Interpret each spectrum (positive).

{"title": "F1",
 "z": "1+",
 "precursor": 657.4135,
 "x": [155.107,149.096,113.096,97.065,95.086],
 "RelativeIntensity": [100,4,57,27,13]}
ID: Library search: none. Ranked ion formulas (unconfirmed): C42H57O6+ (score 0.19, explains 95%). Fragments with one fitting formula: 155.107 C9H15O2+, 113.096 C7H13O+, 97.065 C6H9O+, 95.086 C7H11+. Eluted at 864 s.

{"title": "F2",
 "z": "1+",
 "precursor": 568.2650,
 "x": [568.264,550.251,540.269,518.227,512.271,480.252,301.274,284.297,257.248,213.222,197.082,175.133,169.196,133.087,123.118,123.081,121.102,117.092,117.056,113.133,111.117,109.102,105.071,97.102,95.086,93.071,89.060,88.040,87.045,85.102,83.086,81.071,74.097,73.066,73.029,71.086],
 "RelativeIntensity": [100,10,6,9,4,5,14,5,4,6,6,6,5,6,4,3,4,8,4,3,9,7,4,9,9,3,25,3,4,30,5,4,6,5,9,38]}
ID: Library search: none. Formula: undetermined. Fragments with one fitting formula: 169.196 C12H25+, 133.087 C6H13O3+, 123.118 C9H15+, 123.081 C8H11O+, 121.102 C9H13+, 113.133 C8H17+, 111.117 C8H15+, 97.102 C7H13+, 95.086 C7H11+, 89.060 C4H9O2+, 88.040 C3H6NO2+, 85.102 C6H13+, 73.029 C3H5O2+. Eluted at 865 s.

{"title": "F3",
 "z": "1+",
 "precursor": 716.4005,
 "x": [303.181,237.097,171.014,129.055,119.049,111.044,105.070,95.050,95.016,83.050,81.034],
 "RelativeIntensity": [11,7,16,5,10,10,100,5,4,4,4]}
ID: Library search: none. Ranked ion formulas (unconfirmed): C39H58NO11+ (score 0.63, explains 90%). If C39H58NO11+: fragments: 303.181 C15H27O6+, 237.097 C9H17O7+, 171.014 C3H7O8+, 129.055 C6H9O3+, 119.049 C8H7O+, 111.044 C6H7O2+, 105.070 C8H9+, 95.050 C6H7O+, 83.050 C5H7O+, 81.034 C5H5O+. Eluted at 866 s.

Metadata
Listed for the study as a whole: Fungi, Bacteria, Eukaryota
Preparation in this study: Sediment extracts analysed by UHPLC coupled to Q Exactive Orbitrap mass spectrometer.
Method: UHPLC Q Exactive Orbitrap
Material: ocean sediment
Project: Ocean Sediments
Tags: Ocean sediments, marine metabolites
MassIVE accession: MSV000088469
